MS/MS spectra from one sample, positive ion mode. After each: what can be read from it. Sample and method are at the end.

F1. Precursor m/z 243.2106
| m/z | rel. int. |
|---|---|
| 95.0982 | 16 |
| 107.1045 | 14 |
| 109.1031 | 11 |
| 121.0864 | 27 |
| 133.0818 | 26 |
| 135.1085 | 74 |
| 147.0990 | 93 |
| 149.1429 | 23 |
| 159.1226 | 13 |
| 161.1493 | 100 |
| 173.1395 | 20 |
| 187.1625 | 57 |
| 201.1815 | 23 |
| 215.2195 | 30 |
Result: Composition C18H27+; not identified further. This scan alone may not settle the call. Some main peaks are unassigned, so the spectrum may be mixed. tR 1715 s.

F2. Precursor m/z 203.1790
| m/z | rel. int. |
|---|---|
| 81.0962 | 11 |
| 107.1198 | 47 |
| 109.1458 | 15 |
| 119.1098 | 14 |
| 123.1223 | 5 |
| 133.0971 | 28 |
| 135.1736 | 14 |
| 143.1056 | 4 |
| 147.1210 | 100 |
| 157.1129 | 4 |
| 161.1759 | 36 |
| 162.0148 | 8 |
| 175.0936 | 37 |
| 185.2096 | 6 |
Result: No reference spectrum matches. No confident formula. tR 1763 s.

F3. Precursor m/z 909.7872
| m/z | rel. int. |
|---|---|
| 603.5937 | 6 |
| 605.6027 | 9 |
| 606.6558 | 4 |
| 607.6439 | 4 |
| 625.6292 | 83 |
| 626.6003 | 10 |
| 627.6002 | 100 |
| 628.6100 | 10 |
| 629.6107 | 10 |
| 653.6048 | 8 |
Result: Composition C57H106NaO6+; not identified further. This scan alone may not settle the call. tR 1732 s.

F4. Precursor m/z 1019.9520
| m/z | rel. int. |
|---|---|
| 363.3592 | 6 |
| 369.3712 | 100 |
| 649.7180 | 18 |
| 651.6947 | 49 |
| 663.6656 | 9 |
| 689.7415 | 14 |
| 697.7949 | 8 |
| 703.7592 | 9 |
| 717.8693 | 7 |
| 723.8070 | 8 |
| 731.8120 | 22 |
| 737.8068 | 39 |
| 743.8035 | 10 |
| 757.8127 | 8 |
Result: Ion formula probably C72H123O2+. This scan alone may not settle the call. tR 1758 s.

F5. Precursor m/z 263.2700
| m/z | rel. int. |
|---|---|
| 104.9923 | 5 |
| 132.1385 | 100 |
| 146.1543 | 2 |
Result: Ion formula probably C14H35N2O2+. Confidence 0.74. tR 1750 s.
Peak formulas, by exact mass: 132.1385 C7H18NO+

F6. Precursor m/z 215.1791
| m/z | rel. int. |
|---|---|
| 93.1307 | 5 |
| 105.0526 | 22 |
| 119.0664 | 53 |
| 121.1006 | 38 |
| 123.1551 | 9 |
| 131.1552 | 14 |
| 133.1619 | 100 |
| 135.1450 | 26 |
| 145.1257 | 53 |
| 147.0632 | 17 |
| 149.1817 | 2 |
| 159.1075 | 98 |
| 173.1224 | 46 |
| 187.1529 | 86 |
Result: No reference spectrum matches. No confident formula. Small ions: 121.1006 C9H13+. tR 1718 s.

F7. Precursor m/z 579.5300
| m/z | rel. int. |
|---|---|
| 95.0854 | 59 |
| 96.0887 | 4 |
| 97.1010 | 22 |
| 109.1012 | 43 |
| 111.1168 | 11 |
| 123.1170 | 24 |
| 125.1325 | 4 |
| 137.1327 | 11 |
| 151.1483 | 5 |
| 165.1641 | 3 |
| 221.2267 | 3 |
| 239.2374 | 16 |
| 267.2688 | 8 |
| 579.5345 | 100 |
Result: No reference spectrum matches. No confident formula. Small ions: 165.1641 C12H21+, 151.1483 C11H19+, 137.1327 C10H17+, 125.1325 C9H17+, 123.1170 C9H15+, 111.1168 C8H15+, 109.1012 C8H13+, 97.1010 C7H13+, 95.0854 C7H11+. tR 1728 s.

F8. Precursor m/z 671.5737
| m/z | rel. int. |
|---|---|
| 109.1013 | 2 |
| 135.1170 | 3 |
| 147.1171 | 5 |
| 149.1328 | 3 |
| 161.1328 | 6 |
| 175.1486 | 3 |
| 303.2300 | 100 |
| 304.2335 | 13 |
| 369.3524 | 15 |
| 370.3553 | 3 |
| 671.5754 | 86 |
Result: A weak lead: CE 18:2, C45H76O2, [M+Na]+. Confidence 0.58. tR 1719 s.
Peak formulas, by exact mass: 147.1171 C11H15+ | 161.1328 C12H17+ | 303.2300 C18H32NaO2+ | 369.3524 C27H45+ | 671.5754 precursor

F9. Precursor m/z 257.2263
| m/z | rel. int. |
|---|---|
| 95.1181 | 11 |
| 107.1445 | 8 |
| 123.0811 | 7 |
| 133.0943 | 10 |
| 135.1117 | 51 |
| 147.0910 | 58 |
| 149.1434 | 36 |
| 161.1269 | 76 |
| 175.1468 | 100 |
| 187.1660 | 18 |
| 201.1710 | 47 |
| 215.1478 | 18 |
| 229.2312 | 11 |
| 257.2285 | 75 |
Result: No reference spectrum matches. No confident formula. Precursor loses CO to 229.2312. tR 1715 s.

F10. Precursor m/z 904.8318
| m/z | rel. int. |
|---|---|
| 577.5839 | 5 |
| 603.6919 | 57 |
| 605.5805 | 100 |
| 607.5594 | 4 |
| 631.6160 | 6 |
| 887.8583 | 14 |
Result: Ion formula probably C57H110NO6+. This scan alone may not settle the call. Some main peaks are unassigned, so the spectrum may be mixed. tR 1730 s.

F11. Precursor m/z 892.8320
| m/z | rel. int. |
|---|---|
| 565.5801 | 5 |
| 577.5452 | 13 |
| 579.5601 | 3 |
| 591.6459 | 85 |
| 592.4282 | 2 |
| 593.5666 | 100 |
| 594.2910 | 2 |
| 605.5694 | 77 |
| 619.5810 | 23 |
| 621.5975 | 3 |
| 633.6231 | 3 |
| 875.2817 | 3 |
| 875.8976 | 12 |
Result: Ion formula probably C56H110NO6+. tR 1740 s.

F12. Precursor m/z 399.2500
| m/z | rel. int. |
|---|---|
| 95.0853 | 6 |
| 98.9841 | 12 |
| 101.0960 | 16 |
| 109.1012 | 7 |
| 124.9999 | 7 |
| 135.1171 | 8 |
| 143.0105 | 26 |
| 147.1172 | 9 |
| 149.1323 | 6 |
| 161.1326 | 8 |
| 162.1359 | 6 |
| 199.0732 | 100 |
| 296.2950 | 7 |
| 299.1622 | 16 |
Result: [M+H]+ of C18H39O7P; probably Tri(butoxyethyl)phosphate, CCCCOCCOP(=O)(OCCOCCCC)OCCOCCCC or a near isomer. Likely class: Organic phosphoric acids and derivatives. Confidence 0.82. tR 1747 s.
Peak formulas, by exact mass: 95.0853 C7H11+ | 98.9841 H4O4P+ | 101.0960 C6H13O+ | 109.1012 C8H13+ | 124.9999 C2H6O4P+ | 135.1171 C10H15+ | 143.0105 C2H8O5P+ | 147.1172 C11H15+ | 149.1323 C11H17+ | 161.1326 C12H17+ | 199.0732 C6H16O5P+ | 299.1622 C12H28O6P+
Candidates for C18H39O7P [M+H]+, with the chance of each: Tri(butoxyethyl)phosphate, CCCCOCCOP(=O)(OCCOCCCC)OCCOCCCC (0.39) | something else (0.61)

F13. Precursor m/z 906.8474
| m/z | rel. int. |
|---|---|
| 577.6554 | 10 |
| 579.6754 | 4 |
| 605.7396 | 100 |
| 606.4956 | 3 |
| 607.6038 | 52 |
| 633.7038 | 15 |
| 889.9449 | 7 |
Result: Composition C57H112NO6+; not identified further. This scan alone may not settle the call. tR 1767 s.

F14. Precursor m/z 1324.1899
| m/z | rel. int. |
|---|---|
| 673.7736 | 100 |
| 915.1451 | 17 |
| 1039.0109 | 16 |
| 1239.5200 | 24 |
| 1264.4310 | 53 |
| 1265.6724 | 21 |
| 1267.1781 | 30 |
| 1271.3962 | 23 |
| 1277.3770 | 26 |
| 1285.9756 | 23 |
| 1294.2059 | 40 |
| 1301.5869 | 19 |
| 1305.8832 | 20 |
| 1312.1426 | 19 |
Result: Ion formula probably C90H156NaO4+. This ion alone may not settle the call. tR 1759 s.

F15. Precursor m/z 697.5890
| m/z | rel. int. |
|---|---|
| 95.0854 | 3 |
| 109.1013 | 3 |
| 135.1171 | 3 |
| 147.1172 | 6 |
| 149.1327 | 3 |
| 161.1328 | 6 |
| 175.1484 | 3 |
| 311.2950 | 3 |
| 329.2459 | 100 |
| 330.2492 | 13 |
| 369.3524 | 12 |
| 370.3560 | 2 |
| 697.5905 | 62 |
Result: C47H78NaO2+; most likely C47H78O2 as [M+Na]+. No structure assigned. Likely class: Steroids and steroid derivatives. Confidence 0.94. tR 1722 s.
Peak formulas, by exact mass: 147.1172 C11H15+ | 161.1328 C12H17+ | 329.2459 C20H34NaO2+ | 369.3524 C27H45+ | 697.5905 precursor

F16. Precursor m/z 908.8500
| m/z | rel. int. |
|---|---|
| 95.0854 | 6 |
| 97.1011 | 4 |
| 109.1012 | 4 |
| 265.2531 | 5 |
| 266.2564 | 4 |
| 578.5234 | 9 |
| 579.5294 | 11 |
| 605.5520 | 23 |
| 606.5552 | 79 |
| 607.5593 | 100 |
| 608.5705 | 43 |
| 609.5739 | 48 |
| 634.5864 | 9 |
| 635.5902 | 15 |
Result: Ion formula probably C57H112NO6+. What was isolated is the M+2 isotope of that ion. tR 1769 s.

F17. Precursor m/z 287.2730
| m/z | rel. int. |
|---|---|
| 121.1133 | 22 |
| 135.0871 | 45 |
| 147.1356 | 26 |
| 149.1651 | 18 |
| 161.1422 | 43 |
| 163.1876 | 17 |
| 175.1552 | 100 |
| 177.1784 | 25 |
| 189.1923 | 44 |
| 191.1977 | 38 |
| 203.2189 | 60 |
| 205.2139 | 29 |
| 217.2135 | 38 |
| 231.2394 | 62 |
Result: Composition C21H35+; not identified further. This scan alone may not settle the call. Some main peaks are unassigned, so the spectrum may be mixed. tR 1762 s.

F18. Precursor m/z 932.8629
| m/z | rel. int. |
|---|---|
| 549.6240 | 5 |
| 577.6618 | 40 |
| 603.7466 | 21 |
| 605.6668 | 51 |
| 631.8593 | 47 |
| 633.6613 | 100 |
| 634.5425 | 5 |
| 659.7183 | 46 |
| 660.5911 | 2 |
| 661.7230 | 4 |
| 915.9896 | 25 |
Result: Ion formula probably C59H114NO6+. tR 1764 s.

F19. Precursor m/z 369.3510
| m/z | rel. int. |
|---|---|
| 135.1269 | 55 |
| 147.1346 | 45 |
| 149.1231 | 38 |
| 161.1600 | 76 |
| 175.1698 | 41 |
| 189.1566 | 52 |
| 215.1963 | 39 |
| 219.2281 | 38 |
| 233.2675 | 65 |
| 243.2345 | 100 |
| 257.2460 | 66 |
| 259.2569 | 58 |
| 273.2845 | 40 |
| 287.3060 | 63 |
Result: Ion formula probably C27H45+. This scan alone may not settle the call. Some main peaks are unassigned, so the spectrum may be mixed. tR 1763 s.

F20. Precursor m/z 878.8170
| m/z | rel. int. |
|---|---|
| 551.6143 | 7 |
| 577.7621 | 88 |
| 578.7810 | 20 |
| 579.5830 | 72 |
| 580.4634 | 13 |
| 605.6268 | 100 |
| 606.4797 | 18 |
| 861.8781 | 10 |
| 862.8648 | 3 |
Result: Ion formula probably C55H108NO6+. This scan alone may not settle the call. tR 1724 s.

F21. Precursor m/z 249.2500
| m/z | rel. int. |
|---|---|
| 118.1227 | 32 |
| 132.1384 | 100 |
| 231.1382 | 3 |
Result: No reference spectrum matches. No confident formula. tR 1751 s.

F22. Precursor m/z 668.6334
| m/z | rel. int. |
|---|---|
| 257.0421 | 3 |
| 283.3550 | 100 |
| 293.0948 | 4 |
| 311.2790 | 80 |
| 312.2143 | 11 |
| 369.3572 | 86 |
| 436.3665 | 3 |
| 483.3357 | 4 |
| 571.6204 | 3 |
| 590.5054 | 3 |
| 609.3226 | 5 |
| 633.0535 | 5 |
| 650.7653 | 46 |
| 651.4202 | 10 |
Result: Ion formula probably C45H82NO2+. tR 1765 s.

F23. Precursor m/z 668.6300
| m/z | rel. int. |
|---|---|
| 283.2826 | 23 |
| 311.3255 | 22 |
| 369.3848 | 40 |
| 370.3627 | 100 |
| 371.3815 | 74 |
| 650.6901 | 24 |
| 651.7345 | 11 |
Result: Ion formula probably C45H82NO2+. This scan alone may not settle the call. Some main peaks are unassigned, so the spectrum may be mixed. tR 1713 s.

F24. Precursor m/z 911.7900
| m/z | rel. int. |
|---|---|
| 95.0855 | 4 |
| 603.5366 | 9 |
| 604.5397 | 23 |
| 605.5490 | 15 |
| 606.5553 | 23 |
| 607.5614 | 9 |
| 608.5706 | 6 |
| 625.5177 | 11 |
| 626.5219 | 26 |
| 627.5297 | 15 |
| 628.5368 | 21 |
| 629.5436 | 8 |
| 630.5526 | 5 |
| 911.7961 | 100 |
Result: Ion formula probably C57H106NaO6+. tR 1737 s.

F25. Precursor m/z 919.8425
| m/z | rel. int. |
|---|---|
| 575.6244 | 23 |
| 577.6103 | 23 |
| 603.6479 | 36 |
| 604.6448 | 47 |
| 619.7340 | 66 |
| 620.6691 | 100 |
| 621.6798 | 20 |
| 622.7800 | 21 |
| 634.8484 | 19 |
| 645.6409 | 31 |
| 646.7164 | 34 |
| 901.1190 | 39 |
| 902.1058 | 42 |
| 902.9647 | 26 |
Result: Ion formula probably C57H111N2O6+. This ion alone may not settle the call. tR 1728 s.

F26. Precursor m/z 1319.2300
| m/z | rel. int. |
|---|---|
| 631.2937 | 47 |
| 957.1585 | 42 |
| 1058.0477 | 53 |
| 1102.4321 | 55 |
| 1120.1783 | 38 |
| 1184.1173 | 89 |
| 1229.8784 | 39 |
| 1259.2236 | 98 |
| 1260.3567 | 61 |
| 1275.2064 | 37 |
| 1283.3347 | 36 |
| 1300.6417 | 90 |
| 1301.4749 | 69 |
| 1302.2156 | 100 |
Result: Ion formula probably C90H160NO4+. This ion alone may not settle the call. tR 1766 s.

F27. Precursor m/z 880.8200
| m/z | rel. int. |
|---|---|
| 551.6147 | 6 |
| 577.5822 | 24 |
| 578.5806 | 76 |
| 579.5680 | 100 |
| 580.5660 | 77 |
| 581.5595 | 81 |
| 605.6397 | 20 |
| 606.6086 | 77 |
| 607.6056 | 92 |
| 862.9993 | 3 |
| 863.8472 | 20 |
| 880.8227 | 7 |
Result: Ion formula probably C55H108NO6+. What was isolated is the M+2 isotope of that ion. tR 1734 s.

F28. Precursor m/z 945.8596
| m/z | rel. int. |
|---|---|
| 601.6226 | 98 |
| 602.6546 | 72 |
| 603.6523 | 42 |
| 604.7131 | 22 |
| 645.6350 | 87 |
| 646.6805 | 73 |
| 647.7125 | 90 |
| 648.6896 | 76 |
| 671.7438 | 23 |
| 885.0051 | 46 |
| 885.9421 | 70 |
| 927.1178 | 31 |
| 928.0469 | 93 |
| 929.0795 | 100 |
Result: Ion formula probably C59H113N2O6+. This ion alone may not settle the call. tR 1728 s.

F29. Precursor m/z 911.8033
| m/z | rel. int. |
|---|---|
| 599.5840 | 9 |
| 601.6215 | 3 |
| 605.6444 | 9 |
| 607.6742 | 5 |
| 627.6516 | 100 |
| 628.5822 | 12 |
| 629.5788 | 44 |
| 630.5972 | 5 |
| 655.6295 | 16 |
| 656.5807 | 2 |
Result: Composition C57H108NaO6+; not identified further. This scan alone may not settle the call. tR 1768 s.

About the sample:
Mass spectrometer: LTQ Velos ETD
Method: LC-MS/MS lipidomics, positive mode
Run type: pooled QC
Dataset: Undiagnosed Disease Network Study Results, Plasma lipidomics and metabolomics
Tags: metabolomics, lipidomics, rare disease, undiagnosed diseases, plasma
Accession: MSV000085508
